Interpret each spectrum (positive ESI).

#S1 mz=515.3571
{89.0604/1.000|133.0862/0.784|277.2162/0.408 "C18H29O2+ (piece *CCOCCOc1ccc(C(C)(C)CC(C)(C)C)cc1)"|57.0708/0.360 "C4H9+ (piece *C(C)(C)C)"|165.0912/0.309 "C10H13O2+"|121.0651/0.298 "C8H9O+"|233.1900/0.286 "C16H25O+ (piece *CCOc1ccc(C(C)(C)CC(C)(C)C)cc1)"|177.1122/0.157|325.2739/0.147 "C20H37O3+ loss of C8H14O5"|87.0448/0.113 "C4H7O2+"|209.1173/0.111 "C12H17O3+"|147.0805/0.099 "C10H11O+"|237.1963/0.081|278.2212/0.074|342.3073/0.069|134.0896/0.056|107.0708/0.052 "C4H11O3+ (piece *OCCOCCO)"|95.0862/0.046 "C7H11+"}
Best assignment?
Likely CC(C)(C)CC(C)(C)c1ccc(OCCOCCOCCOCCOCCOCCOCCO)cc1 (C28H50O8, [M+H]+). Class: Benzene and substituted derivatives. (p = 0.70). Observed at 17.1 min.
Chance of each structure for C28H50O8 [M+H]+: CC(C)(C)CC(C)(C)c1ccc(OCCOCCOCCOCCOCCOCCOCCO)cc1 (70%); something else (30%)

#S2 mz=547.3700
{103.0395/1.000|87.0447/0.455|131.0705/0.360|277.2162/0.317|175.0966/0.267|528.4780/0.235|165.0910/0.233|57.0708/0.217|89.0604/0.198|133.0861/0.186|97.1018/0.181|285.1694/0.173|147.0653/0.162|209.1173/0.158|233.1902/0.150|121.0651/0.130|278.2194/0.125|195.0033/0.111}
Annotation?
Low-mass fragments fit 103.0395 C4H7O3+, 97.1018 C7H13+, 89.0604 C4H9O2+, 87.0447 C4H7O2+, 57.0708 C4H9+. Formula: undetermined. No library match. Observed at 17.1 min.

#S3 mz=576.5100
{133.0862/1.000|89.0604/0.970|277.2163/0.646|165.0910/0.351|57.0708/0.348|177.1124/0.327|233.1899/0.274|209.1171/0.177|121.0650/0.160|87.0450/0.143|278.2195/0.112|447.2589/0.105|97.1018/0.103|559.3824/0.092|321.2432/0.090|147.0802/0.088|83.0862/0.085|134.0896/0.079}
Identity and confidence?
Low-mass fragments fit 97.1018 C7H13+, 89.0604 C4H9O2+, 87.0450 C4H7O2+, 83.0862 C6H11+, 57.0708 C4H9+. Formula: undetermined. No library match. Observed at 17.1 min.

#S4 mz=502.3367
{103.0395/1.000 "C4H7O3+"|313.2736/0.650 "C19H37O3+ loss of C7H11NO5"|131.0706/0.560 "C6H11O3+"|241.1434/0.548 "C13H21O4+"|87.0447/0.415 "C4H7O2+"|165.0912/0.365 "C10H13O2+"|373.1856/0.287 "C18H29O8+ loss of C8H19N"|277.2162/0.273 "C18H29O2+"|133.0861/0.221 "C6H13O3+"|57.0708/0.216 "C4H9+"|221.1175/0.201 "C13H17O3+"|147.0654/0.173 "C6H11O4+"|89.0603/0.166 "C4H9O2+"|209.1174/0.164 "C12H17O3+"|179.1069/0.164 "C11H15O2+"|175.0967/0.159 "C8H15O4+"|121.0651/0.151 "C8H9O+"|314.2769/0.142}
Identity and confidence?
[M+NH4]+ of C26H44O8; best candidate, uncertain: CC(C)(C)CC(C)(C)c1ccc(OCCOCCOCCOCCOCCOCC(=O)O)cc1. (p = 0.57). Observed at 17.2 min.
Chance of each structure for C26H44O8 [M+NH4]+: CC(C)(C)CC(C)(C)c1ccc(OCCOCCOCCOCCOCCOCC(=O)O)cc1 (57%); CCCCCCCCc1ccc(OCCOCCOCCOCCOCCOCC(=O)O)cc1 (12%); CCCCCC(C)(C)c1ccc(OCCOCCOCCOCCOCCOCC(=O)O)cc1 (3%); something else (28%)

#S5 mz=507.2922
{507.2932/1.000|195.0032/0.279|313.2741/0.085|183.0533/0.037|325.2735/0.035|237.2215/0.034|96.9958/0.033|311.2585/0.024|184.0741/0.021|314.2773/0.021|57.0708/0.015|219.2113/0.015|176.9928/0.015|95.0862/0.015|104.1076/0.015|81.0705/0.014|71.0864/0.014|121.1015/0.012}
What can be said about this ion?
The ion is C26H44NaO8+. Another ion of the same compound would help confirm this. Observed at 17.2 min.

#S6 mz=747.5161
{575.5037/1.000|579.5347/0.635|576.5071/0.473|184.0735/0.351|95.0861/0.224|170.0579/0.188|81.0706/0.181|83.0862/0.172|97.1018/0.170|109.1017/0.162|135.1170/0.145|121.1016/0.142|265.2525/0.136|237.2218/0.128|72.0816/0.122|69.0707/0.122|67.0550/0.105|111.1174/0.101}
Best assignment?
Low-mass fragments fit 135.1170 C10H15+, 121.1016 C9H13+, 111.1174 C8H15+, 109.1017 C8H13+, 97.1018 C7H13+, 95.0861 C7H11+, 83.0862 C6H11+, 81.0706 C6H9+, 72.0816 C4H10N+, 69.0707 C5H9+, 67.0550 C5H7+. Ranked ion formulas (unconfirmed): C42H71N2O9+ (score 0.16, explains 100%). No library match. Observed at 17.1 min.

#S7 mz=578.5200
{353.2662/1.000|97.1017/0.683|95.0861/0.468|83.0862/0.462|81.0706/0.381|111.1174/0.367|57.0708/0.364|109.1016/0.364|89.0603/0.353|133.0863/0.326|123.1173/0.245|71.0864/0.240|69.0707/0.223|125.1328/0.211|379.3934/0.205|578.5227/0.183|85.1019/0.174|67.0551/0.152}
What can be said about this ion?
Low-mass fragments fit 125.1328 C9H17+, 123.1173 C9H15+, 111.1174 C8H15+, 109.1016 C8H13+, 97.1017 C7H13+, 95.0861 C7H11+, 89.0603 C4H9O2+, 85.1019 C6H13+, 83.0862 C6H11+, 81.0706 C6H9+, 71.0864 C5H11+, 69.0707 C5H9+, 67.0551 C5H7+, 57.0708 C4H9+. Formula: undetermined. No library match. Observed at 17.1 min.

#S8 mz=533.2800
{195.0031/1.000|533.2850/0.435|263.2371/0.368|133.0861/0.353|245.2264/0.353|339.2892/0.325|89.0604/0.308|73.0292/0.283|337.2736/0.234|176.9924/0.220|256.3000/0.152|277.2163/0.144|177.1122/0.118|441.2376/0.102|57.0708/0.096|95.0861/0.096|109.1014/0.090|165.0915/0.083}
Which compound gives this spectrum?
Low-mass fragments fit 109.1014 C8H13+, 95.0861 C7H11+, 89.0604 C4H9O2+, 73.0292 C3H5O2+, 57.0708 C4H9+. Formula: undetermined. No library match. Observed at 17.3 min.

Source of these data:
Sample origin: Nostoc punctiforme
Acquired on: Q Exactive
Study design: Nostoc punctiforme wild type and a pks2 knockout mutant were grown on nitrogen-replete (BG11) and nitrogen-free (BG110) agar. Colonies and surrounding agar were extracted to compare metabolite profiles between mutant and wild type.
Preparation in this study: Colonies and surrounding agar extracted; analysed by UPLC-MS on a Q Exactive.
Genotype: wild type
Strain: ATCC 29133 (PCC 73102)
Extract: colony and surrounding agar
Data set: Nostoc punctiforme ATCC 29133
